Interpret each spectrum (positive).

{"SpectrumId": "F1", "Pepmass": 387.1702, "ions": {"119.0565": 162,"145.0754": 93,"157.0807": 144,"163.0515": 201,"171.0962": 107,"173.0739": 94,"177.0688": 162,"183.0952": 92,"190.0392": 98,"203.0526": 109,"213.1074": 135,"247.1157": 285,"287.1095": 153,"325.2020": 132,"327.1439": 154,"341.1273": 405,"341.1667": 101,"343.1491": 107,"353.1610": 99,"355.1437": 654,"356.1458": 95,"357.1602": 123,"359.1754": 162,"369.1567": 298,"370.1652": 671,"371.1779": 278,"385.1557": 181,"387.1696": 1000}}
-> Best ion formula, uncertain: C24H23N2O3+. A better scan would help confirm this. It comes off at 1.5 min.

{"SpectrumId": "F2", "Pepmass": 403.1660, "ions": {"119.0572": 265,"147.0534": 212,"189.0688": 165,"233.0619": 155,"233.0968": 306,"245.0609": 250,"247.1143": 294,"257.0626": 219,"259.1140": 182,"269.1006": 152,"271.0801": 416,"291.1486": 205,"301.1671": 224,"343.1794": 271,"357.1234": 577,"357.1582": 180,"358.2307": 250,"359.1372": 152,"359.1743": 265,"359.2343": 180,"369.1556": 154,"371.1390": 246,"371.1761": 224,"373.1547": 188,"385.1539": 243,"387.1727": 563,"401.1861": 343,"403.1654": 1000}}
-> Mass differences fit H2O to 385.1539, CH4O to 371.1390, CO2 to 359.1743, C2H6O to 357.1234. It comes off at 1.5 min.

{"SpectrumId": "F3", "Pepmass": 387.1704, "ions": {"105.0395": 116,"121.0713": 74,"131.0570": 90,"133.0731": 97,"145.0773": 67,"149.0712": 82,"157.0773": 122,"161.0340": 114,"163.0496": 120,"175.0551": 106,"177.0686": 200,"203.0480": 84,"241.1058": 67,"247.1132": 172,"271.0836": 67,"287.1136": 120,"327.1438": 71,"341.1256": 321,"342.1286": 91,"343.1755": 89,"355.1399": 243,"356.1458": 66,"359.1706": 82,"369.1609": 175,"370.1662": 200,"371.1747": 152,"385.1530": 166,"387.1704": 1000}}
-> Best ion formula, uncertain: C24H23N2O3+. A better scan would help confirm this. It comes off at 1.5 min.

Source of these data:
Organism: Sarcophyton glaucum
Mass spectrometer: maXis
Study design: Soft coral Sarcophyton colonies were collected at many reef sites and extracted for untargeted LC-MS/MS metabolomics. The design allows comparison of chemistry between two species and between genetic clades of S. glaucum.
Method: C18 reverse phase, ESI positive, maXis
Genotype: clade D
Latitude and longitude as deposited: 7.54 N, 134.47 E
Extract: dichloromethane-methanol (1:1)
Material: soft coral tissue, dried
Title: Sarcophyton coral samples from Palau
Tags: coral
